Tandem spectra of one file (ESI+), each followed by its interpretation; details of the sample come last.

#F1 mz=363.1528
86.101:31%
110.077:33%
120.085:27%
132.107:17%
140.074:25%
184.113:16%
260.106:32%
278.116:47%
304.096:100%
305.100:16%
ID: Ion formula probably C16H24N2NaO6+. This ion alone may not settle the call. tR 2.5 min.

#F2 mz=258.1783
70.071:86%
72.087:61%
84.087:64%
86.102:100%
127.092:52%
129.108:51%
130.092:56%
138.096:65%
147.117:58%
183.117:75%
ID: Unassigned. tR 2.6 min.

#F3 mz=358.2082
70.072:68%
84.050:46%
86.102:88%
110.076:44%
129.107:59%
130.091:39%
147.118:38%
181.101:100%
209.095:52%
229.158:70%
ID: Not annotated. tR 2.8 min.

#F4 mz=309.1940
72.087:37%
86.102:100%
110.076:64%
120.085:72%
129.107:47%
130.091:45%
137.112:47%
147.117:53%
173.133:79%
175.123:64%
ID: Ion formula probably C15H25N4O3+. A better scan would help confirm this. Much of the strong signal is not assigned to this ion. tR 2.8 min.

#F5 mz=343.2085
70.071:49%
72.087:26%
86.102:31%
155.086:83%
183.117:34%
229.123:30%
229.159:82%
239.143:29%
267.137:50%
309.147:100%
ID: Probably not a sample metabolite as such: calcium adduct ion, CaC16H35N2OS+. tR 2.8 min.

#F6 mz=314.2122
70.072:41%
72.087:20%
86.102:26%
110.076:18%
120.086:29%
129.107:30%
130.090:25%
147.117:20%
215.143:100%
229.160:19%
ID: Unknown. tR 2.8 min.

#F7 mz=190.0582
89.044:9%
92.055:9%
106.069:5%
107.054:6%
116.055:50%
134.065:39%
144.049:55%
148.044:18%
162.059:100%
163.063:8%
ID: Probably not a sample metabolite as such: aluminium adduct ion, AlC10H11O2+. tR 2.8 min.

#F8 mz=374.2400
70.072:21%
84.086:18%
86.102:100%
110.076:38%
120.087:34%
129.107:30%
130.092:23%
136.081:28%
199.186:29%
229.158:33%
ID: Not annotated. tR 2.9 min.

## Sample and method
Sample origin: Mus musculus
MS platform: impact
Preparation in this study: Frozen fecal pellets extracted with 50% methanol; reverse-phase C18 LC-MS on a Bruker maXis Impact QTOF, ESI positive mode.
Material: feces
Treatment: uninfected control
Method: LC-MS C18 positive ESI, maXis Impact
Infection phase: post
Time: day 64 post-infection
Latitude and longitude as deposited: 32.84 N, 117.26 W
Health: healthy
Extract: 50% methanol
